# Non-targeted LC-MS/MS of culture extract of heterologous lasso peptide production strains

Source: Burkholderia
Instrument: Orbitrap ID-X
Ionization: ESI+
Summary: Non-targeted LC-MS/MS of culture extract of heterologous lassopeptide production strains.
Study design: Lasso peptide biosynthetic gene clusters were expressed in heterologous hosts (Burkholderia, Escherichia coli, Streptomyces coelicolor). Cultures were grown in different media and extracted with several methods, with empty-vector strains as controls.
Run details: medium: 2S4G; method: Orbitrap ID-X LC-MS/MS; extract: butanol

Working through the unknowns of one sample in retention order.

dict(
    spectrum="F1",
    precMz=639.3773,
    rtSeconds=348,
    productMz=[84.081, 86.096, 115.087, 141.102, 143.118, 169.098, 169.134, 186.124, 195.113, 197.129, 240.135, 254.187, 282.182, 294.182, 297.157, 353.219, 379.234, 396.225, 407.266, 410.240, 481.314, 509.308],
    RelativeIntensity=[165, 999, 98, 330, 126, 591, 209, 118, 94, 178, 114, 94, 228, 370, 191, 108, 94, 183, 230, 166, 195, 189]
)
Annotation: By mass alone: 169.134 C9H17N2O+, 169.098 C8H13N2O2+, 143.118 C7H15N2O+, 141.102 C7H13N2O+, 115.087 C5H11N2O+, 86.096 C5H12N+, 84.081 C5H10N+. Formula: undetermined. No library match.

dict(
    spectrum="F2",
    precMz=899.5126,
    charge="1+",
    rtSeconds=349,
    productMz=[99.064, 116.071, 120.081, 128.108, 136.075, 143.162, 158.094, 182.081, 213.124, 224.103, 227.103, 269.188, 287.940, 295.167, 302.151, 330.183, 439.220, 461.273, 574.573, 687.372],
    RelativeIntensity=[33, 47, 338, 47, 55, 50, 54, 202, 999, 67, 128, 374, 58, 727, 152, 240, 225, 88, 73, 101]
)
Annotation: C46H71N6O12+; most likely C23H35N3O6 as [2M+H]+. No structure assigned. This ion alone may not settle the call.
Fragment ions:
461.273 C19H37N6O7+
227.103 C10H15N2O4+
224.103 C10H14N3O3+
213.124 C10H17N2O3+
182.081 C9H12NO3+
136.075 C8H10NO+
128.108 C7H14NO+
120.081 C8H10N+
116.071 C5H10NO2+

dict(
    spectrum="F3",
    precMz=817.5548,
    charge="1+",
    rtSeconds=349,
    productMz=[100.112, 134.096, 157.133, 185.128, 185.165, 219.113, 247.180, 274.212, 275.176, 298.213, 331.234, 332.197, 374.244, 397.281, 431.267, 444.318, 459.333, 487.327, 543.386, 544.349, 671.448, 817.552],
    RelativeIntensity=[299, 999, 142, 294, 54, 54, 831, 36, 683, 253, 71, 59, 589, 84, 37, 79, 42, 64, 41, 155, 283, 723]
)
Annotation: By mass alone: 157.133 C8H17N2O+, 134.096 C9H12N+, 100.112 C6H14N+. Formula: undetermined. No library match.
